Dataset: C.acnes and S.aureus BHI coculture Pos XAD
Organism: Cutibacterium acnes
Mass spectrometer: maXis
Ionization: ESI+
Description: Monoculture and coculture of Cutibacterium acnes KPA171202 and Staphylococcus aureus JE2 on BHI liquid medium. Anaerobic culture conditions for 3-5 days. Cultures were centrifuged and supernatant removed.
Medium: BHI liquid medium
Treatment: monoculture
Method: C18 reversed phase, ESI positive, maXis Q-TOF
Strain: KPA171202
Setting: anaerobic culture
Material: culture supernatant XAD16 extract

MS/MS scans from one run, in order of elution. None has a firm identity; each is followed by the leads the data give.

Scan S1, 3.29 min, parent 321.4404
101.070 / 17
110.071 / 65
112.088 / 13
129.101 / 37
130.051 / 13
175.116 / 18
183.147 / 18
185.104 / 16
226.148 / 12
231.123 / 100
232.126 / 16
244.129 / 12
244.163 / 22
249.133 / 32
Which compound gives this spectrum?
By mass alone: 110.071 C5H8N3+, 101.070 C4H9N2O+. Often a marker: 110.071 (histidine immonium); isomers are possible.

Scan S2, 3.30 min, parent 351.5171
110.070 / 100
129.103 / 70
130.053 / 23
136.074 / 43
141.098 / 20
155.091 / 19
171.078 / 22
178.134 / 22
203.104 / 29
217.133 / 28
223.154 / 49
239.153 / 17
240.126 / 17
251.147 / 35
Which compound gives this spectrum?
Unassigned.

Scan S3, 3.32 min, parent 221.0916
107.049 / 100 C7H7O+
108.058 / 5
110.073 / 15
115.089 / 5
119.049 / 11 C8H7O+
129.101 / 9
130.064 / 9 C9H8N+ (C2H5NO3 lost)
132.050 / 7
134.059 / 6 C8H8NO+ (C3H5NO2 lost)
136.075 / 18 C8H10NO+ (C3H3NO2 lost)
144.079 / 5
146.058 / 9
158.060 / 11 C10H8NO+ (CH5NO2 lost)
196.135 / 6
Best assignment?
Likely formula C11H12N2O3 ([M+H]+, ion C11H13N2O3+).
Candidates for C11H12N2O3 [M+H]+, with the chance of each: O=C1CNC(=O)C(Cc2ccc(O)cc2)N1 (0.48); something else (0.52)
